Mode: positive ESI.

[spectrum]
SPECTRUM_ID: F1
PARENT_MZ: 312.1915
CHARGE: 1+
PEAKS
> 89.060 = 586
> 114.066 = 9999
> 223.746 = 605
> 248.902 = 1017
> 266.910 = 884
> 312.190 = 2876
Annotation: Tentative composition C15H26N3O4+. Retention time: 2.6 min.
Chance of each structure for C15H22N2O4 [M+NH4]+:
  0.27 troxipide, COc1cc(C(=O)NC2CCCNC2)cc(OC)c1OC
  0.73 other

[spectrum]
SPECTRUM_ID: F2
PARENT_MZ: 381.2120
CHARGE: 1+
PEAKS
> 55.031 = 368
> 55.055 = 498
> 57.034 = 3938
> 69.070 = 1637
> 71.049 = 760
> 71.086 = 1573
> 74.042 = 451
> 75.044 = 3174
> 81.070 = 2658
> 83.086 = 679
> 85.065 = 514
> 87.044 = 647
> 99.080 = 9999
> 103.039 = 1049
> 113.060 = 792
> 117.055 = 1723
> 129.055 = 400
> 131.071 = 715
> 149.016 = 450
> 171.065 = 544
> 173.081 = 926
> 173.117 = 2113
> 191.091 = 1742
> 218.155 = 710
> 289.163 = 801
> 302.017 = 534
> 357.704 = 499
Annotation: Small ions: 173.117 C9H17O3+, 99.080 C6H11O+, 81.070 C6H9+, 75.044 C3H7O2+, 57.034 C3H5O+. Candidate ion formulas, none certain: C17H33O9+ (90% of fragment height). If right, neutral C17H32O9, [M+H]+. Retention time: 2.7 min.

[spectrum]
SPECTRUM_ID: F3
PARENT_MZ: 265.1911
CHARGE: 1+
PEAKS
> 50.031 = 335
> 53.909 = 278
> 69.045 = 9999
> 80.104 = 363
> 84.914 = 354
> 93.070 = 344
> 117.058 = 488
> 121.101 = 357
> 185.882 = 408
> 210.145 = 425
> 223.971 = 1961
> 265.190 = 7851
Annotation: Tentative composition C15H25N2O2+. Retention time: 2.7 min.

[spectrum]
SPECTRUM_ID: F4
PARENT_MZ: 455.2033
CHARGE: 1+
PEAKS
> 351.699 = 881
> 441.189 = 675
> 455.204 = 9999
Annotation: The ion is C24H32NaO7+. This ion alone may not settle the call. Retention time: 4.9 min.

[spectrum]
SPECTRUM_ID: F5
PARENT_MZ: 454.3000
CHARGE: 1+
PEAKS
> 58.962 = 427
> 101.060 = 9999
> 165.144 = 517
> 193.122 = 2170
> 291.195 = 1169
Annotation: Small ions: 101.060 C5H9O2+. Candidate ion formulas, none certain: C21H44NO9+ (81% of fragment height). If right, neutral C21H40O9, [M+NH4]+. Retention time: 5.5 min.

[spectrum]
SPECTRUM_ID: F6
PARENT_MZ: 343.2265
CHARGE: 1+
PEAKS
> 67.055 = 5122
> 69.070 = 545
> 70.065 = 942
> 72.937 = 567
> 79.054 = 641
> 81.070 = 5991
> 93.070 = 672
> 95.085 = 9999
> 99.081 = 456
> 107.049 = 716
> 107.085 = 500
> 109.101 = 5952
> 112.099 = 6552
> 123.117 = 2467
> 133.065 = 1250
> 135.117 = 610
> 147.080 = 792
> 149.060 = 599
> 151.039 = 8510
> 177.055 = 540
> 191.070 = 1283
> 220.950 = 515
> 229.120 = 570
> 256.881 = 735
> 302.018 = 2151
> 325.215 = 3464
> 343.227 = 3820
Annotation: Neutral losses: H2O to 325.215. [M+H]+ of C22H30O3; a weak lead is C=CCC=CCC=CCCCCCCCc1cccc(O)c1C(=O)O or something close to it. Retention time: 6.1 min.
Chance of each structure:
  0.54 C=CCC=CCC=CCCCCCCCc1cccc(O)c1C(=O)O as [M+H]+
  0.04 CCCC(O)C=CC=CCCCCCCCc1cccc(O)c1C(=O)O as [M+H-H2O]+
  0.42 other

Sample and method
Species: Homo sapiens
Acquired on: Q Exactive
Sample metadata: extract: methanol-water (4:1); material: blood plasma; clinical group: sleep deprivation; sampling clock time: 23:15; method: C18 positive mode Q Exactive; time: Visit2
Title: ONR Primary - Human-Plasma
Tags: GNPS, metabolomics, sleep, humans
